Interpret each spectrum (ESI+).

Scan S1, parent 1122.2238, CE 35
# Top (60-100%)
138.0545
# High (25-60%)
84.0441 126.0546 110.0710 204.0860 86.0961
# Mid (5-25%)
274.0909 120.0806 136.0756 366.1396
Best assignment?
Fragments with one fitting formula: 138.0545 C7H8NO2+, 136.0756 C8H10NO+, 126.0546 C6H8NO2+, 120.0806 C8H10N+, 110.0710 C5H8N3+, 86.0961 C5H12N+, 84.0441 C4H6NO+. No formula scored well. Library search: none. It comes off at 442 s.

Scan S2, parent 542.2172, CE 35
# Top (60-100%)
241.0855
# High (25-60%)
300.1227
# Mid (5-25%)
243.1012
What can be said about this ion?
Formula candidates: C32H32NO7+ (76% of fragment height). The first would be C32H31NO7 as [M+H]+. If C32H32NO7+: fragments: 300.1227 C17H18NO4+, 243.1012 C15H15O3+, 241.0855 C15H13O3+. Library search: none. It comes off at 416 s.

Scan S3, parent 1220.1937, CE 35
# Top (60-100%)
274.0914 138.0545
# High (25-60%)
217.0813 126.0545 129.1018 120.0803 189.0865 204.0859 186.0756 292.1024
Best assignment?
Fragments with one fitting formula: 138.0545 C7H8NO2+, 129.1018 C6H13N2O+, 126.0545 C6H8NO2+, 120.0803 C8H10N+. No formula scored well. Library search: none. The spectrum may be mixed. It comes off at 456 s.

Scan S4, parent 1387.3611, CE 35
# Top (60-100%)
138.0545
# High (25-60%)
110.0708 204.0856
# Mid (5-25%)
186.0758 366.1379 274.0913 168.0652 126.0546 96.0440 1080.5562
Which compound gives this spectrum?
Fragments with one fitting formula: 168.0652 C8H10NO3+, 138.0545 C7H8NO2+, 126.0546 C6H8NO2+, 110.0708 C5H8N3+, 96.0440 C5H6NO+. No formula scored well. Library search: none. It comes off at 442 s.

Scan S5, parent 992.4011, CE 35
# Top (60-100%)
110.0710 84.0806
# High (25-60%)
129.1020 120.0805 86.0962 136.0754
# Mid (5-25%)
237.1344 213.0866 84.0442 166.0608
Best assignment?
Fragments with one fitting formula: 136.0754 C8H10NO+, 129.1020 C6H13N2O+, 120.0805 C8H10N+, 110.0710 C5H8N3+, 86.0962 C5H12N+, 84.0806 C5H10N+, 84.0442 C4H6NO+. No formula scored well. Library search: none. The spectrum may be mixed. It comes off at 447 s.

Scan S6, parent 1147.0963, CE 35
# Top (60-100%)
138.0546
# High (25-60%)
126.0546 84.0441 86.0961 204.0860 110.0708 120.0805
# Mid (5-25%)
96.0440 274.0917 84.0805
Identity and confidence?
Fragments with one fitting formula: 138.0546 C7H8NO2+, 126.0546 C6H8NO2+, 120.0805 C8H10N+, 110.0708 C5H8N3+, 96.0440 C5H6NO+, 86.0961 C5H12N+, 84.0805 C5H10N+, 84.0441 C4H6NO+. No formula scored well. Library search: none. It comes off at 442 s.

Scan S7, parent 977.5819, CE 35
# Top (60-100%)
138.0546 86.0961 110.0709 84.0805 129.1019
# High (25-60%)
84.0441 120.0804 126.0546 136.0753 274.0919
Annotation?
Fragments with one fitting formula: 138.0546 C7H8NO2+, 136.0753 C8H10NO+, 129.1019 C6H13N2O+, 126.0546 C6H8NO2+, 120.0804 C8H10N+, 110.0709 C5H8N3+, 86.0961 C5H12N+, 84.0805 C5H10N+, 84.0441 C4H6NO+. No formula scored well. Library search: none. It comes off at 441 s.

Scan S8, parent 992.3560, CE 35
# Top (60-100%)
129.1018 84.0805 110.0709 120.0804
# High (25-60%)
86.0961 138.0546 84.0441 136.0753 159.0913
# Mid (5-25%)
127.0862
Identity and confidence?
Fragments with one fitting formula: 159.0913 C10H11N2+, 138.0546 C7H8NO2+, 136.0753 C8H10NO+, 129.1018 C6H13N2O+, 127.0862 C6H11N2O+, 120.0804 C8H10N+, 110.0709 C5H8N3+, 86.0961 C5H12N+, 84.0805 C5H10N+, 84.0441 C4H6NO+. No formula scored well. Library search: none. The spectrum may be mixed. It comes off at 439 s.

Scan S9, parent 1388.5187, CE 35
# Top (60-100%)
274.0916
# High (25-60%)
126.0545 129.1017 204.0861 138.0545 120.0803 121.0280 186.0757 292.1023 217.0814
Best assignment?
Fragments with one fitting formula: 138.0545 C7H8NO2+, 129.1017 C6H13N2O+, 126.0545 C6H8NO2+, 120.0803 C8H10N+. No formula scored well. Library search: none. It comes off at 458 s.

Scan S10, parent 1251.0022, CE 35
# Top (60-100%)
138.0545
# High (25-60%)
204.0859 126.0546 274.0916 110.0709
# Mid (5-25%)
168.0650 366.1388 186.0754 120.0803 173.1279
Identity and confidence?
Fragments with one fitting formula: 173.1279 C8H17N2O2+, 168.0650 C8H10NO3+, 138.0545 C7H8NO2+, 126.0546 C6H8NO2+, 120.0803 C8H10N+, 110.0709 C5H8N3+. No formula scored well. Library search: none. It comes off at 444 s.

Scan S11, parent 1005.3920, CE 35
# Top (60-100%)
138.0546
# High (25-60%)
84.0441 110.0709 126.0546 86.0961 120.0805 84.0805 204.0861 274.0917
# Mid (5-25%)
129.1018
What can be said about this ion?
Fragments with one fitting formula: 138.0546 C7H8NO2+, 129.1018 C6H13N2O+, 126.0546 C6H8NO2+, 120.0805 C8H10N+, 110.0709 C5H8N3+, 86.0961 C5H12N+, 84.0805 C5H10N+, 84.0441 C4H6NO+. No formula scored well. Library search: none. It comes off at 443 s.

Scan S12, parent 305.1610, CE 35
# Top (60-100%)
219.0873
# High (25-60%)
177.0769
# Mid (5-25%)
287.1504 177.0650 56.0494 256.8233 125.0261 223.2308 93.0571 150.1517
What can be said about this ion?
Likely formula C15H20N4O3 ([M+H]+, ion C15H21N4O3+). Likely class: Benzene and substituted derivatives. Estimated probability 0.89. It comes off at 420 s.
Peak assignments: 287.1504 C15H19N4O2+ loss of H2O; 219.0873 C10H11N4O2+ loss of C5H10O; 177.0769 C8H9N4O+; 177.0650 C9H9N2O2+; 56.0494 C3H6N+
Candidates for C15H20N4O3 [M+H]+, with the chance of each: CCC(C(C)O)n1ncn(-c2ccc(NC(C)=O)cc2)c1=O 0.49; not listed 0.51

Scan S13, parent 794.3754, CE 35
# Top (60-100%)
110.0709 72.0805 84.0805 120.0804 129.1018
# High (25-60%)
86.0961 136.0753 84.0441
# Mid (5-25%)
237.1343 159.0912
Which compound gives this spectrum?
Fragments with one fitting formula: 159.0912 C10H11N2+, 136.0753 C8H10NO+, 129.1018 C6H13N2O+, 120.0804 C8H10N+, 110.0709 C5H8N3+, 86.0961 C5H12N+, 84.0805 C5H10N+, 84.0441 C4H6NO+, 72.0805 C4H10N+. No formula scored well. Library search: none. The spectrum may be mixed. It comes off at 450 s.

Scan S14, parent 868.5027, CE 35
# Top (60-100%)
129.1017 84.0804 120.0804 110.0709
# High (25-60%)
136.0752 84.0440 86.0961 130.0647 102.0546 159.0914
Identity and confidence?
Fragments with one fitting formula: 159.0914 C10H11N2+, 136.0752 C8H10NO+, 130.0647 C9H8N+, 129.1017 C6H13N2O+, 120.0804 C8H10N+, 110.0709 C5H8N3+, 102.0546 C4H8NO2+, 86.0961 C5H12N+, 84.0804 C5H10N+, 84.0440 C4H6NO+. No formula scored well. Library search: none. The spectrum may be mixed. It comes off at 440 s.

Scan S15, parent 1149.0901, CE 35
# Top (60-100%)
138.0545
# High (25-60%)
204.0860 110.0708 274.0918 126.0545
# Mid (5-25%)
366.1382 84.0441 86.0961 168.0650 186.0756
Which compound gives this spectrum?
Fragments with one fitting formula: 168.0650 C8H10NO3+, 138.0545 C7H8NO2+, 126.0545 C6H8NO2+, 110.0708 C5H8N3+, 86.0961 C5H12N+, 84.0441 C4H6NO+. No formula scored well. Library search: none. It comes off at 442 s.

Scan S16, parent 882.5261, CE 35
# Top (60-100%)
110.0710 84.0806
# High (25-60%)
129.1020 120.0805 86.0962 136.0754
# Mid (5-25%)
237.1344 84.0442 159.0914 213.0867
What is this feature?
Fragments with one fitting formula: 159.0914 C10H11N2+, 136.0754 C8H10NO+, 129.1020 C6H13N2O+, 120.0805 C8H10N+, 110.0710 C5H8N3+, 86.0962 C5H12N+, 84.0806 C5H10N+, 84.0442 C4H6NO+. No formula scored well. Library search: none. The spectrum may be mixed. It comes off at 447 s.

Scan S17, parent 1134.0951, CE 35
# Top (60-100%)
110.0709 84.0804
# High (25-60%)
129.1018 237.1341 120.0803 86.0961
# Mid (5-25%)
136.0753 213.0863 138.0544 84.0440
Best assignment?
Fragments with one fitting formula: 138.0544 C7H8NO2+, 136.0753 C8H10NO+, 129.1018 C6H13N2O+, 120.0803 C8H10N+, 110.0709 C5H8N3+, 86.0961 C5H12N+, 84.0804 C5H10N+, 84.0440 C4H6NO+. No formula scored well. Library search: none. The spectrum may be mixed. It comes off at 450 s.

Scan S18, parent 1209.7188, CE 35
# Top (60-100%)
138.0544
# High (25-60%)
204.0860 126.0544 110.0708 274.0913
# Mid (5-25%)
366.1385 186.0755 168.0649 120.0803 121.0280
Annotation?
Fragments with one fitting formula: 168.0649 C8H10NO3+, 138.0544 C7H8NO2+, 126.0544 C6H8NO2+, 120.0803 C8H10N+, 110.0708 C5H8N3+. No formula scored well. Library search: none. It comes off at 444 s.

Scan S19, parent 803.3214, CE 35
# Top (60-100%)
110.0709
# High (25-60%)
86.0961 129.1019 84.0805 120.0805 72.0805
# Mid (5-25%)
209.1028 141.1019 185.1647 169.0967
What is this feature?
Fragments with one fitting formula: 169.0967 C8H13N2O2+, 141.1019 C7H13N2O+, 129.1019 C6H13N2O+, 120.0805 C8H10N+, 110.0709 C5H8N3+, 86.0961 C5H12N+, 84.0805 C5H10N+, 72.0805 C4H10N+. No formula scored well. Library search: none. The spectrum may be mixed. It comes off at 445 s.

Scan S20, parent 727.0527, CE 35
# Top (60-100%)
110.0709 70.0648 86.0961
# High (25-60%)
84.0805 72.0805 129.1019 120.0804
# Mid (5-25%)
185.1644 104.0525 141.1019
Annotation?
Fragments with one fitting formula: 141.1019 C7H13N2O+, 129.1019 C6H13N2O+, 120.0804 C8H10N+, 110.0709 C5H8N3+, 86.0961 C5H12N+, 84.0805 C5H10N+, 72.0805 C4H10N+, 70.0648 C4H8N+. No formula scored well. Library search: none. It comes off at 446 s.

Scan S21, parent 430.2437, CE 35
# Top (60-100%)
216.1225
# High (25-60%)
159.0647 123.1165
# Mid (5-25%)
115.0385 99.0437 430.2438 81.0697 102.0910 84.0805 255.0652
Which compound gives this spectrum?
Likely COC(=O)CCC(=O)OCCN1C(C)(C)CC(OC(=O)CCC(=O)OC)CC1(C)C (C21H35NO8, [M+H]+). Estimated probability 0.76. It comes off at 409 s.
Peak assignments: 430.2438 precursor; 216.1225 C10H18NO4+; 159.0647 C7H11O4+ from *CCOC(=O)CCC(=O)OC; 123.1165 C9H15+; 115.0385 C5H7O3+ from *C(=O)CCC(=O)OC; 102.0910 C5H12NO+; 99.0437 C5H7O2+; 84.0805 C5H10N+ tetrahydropyridinium (piperidine type); 81.0697 C6H9+
Candidates for C21H35NO8 [M+H]+, with the chance of each: COC(=O)CCC(=O)OCCN1C(C)(C)CC(OC(=O)CCC(=O)OC)CC1(C)C 0.76; not listed 0.24

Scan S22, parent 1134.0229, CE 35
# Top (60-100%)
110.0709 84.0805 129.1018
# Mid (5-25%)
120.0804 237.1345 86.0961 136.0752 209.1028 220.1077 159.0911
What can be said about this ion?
Fragments with one fitting formula: 159.0911 C10H11N2+, 136.0752 C8H10NO+, 129.1018 C6H13N2O+, 120.0804 C8H10N+, 110.0709 C5H8N3+, 86.0961 C5H12N+, 84.0805 C5H10N+. No formula scored well. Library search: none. The spectrum may be mixed. It comes off at 449 s.

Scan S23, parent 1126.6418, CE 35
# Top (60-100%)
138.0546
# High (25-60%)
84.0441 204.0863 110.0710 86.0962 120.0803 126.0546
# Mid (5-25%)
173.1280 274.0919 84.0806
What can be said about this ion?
Fragments with one fitting formula: 173.1280 C8H17N2O2+, 138.0546 C7H8NO2+, 126.0546 C6H8NO2+, 120.0803 C8H10N+, 110.0710 C5H8N3+, 86.0962 C5H12N+, 84.0806 C5H10N+, 84.0441 C4H6NO+. No formula scored well. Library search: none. It comes off at 444 s.

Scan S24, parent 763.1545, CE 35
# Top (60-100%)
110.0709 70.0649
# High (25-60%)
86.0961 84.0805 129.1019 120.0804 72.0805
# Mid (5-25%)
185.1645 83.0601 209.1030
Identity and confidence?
Fragments with one fitting formula: 129.1019 C6H13N2O+, 120.0804 C8H10N+, 110.0709 C5H8N3+, 86.0961 C5H12N+, 84.0805 C5H10N+, 83.0601 C4H7N2+, 72.0805 C4H10N+, 70.0649 C4H8N+. No formula scored well. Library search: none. The spectrum may be mixed. It comes off at 445 s.

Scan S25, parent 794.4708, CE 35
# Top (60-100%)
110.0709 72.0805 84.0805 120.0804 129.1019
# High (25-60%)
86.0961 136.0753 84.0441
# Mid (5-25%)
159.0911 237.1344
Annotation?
Fragments with one fitting formula: 159.0911 C10H11N2+, 136.0753 C8H10NO+, 129.1019 C6H13N2O+, 120.0804 C8H10N+, 110.0709 C5H8N3+, 86.0961 C5H12N+, 84.0805 C5H10N+, 84.0441 C4H6NO+, 72.0805 C4H10N+. No formula scored well. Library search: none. The spectrum may be mixed. It comes off at 449 s.

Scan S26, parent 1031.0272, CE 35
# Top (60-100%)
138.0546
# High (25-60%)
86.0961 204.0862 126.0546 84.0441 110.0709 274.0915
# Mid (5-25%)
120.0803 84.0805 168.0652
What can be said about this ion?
Fragments with one fitting formula: 168.0652 C8H10NO3+, 138.0546 C7H8NO2+, 126.0546 C6H8NO2+, 120.0803 C8H10N+, 110.0709 C5H8N3+, 86.0961 C5H12N+, 84.0805 C5H10N+, 84.0441 C4H6NO+. No formula scored well. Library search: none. The spectrum may be mixed. It comes off at 442 s.

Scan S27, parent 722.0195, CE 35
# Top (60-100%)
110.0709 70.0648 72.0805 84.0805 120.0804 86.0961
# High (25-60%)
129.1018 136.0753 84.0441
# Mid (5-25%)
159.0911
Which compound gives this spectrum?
Fragments with one fitting formula: 159.0911 C10H11N2+, 136.0753 C8H10NO+, 129.1018 C6H13N2O+, 120.0804 C8H10N+, 110.0709 C5H8N3+, 86.0961 C5H12N+, 84.0805 C5H10N+, 84.0441 C4H6NO+, 72.0805 C4H10N+, 70.0648 C4H8N+. No formula scored well. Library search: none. The spectrum may be mixed. It comes off at 450 s.

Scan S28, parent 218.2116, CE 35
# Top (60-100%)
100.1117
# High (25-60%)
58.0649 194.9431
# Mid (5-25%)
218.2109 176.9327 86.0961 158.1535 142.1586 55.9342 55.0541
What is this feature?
Likely formula C12H27NO2 ([M+H]+, ion C12H28NO2+). Estimated probability 0.77. It comes off at 402 s.
Peak assignments: 218.2109 precursor; 158.1535 C9H20NO+ loss of C3H8O; 142.1586 C9H20N+ loss of C3H8O2; 100.1117 C6H14N+; 86.0961 C5H12N+; 58.0649 C3H8N+; 55.0541 C4H7+
Candidates for C12H27NO2 [M+H]+, with the chance of each: 4-[butyl(3-hydroxybutyl)amino]butan-2-ol, CCCCN(CCC(C)O)CCC(C)O 0.26; not listed 0.74

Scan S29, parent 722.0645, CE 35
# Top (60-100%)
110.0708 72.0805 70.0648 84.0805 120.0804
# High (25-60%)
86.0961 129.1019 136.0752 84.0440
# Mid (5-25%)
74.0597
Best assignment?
Fragments with one fitting formula: 136.0752 C8H10NO+, 129.1019 C6H13N2O+, 120.0804 C8H10N+, 110.0708 C5H8N3+, 86.0961 C5H12N+, 84.0805 C5H10N+, 84.0440 C4H6NO+, 74.0597 C3H8NO+, 72.0805 C4H10N+, 70.0648 C4H8N+. No formula scored well. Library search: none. The spectrum may be mixed. It comes off at 449 s.

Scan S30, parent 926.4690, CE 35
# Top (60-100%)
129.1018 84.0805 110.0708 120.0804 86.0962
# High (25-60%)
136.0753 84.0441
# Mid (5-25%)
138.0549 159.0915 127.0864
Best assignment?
Fragments with one fitting formula: 159.0915 C10H11N2+, 138.0549 C7H8NO2+, 136.0753 C8H10NO+, 129.1018 C6H13N2O+, 127.0864 C6H11N2O+, 120.0804 C8H10N+, 110.0708 C5H8N3+, 86.0962 C5H12N+, 84.0805 C5H10N+, 84.0441 C4H6NO+. No formula scored well. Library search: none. It comes off at 440 s.

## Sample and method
Organism: Homo sapiens
Mass spectrometer: Thermo Orbitrap Fusion Lumos Tribrid
Method: reversed-phase positive
Time: day 28 after CAR T infusion
Clinical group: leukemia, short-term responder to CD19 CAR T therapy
Material: bone marrow serum
Treatment: CD19 CAR T cell therapy
Run details: outcome: Short term responders
Project: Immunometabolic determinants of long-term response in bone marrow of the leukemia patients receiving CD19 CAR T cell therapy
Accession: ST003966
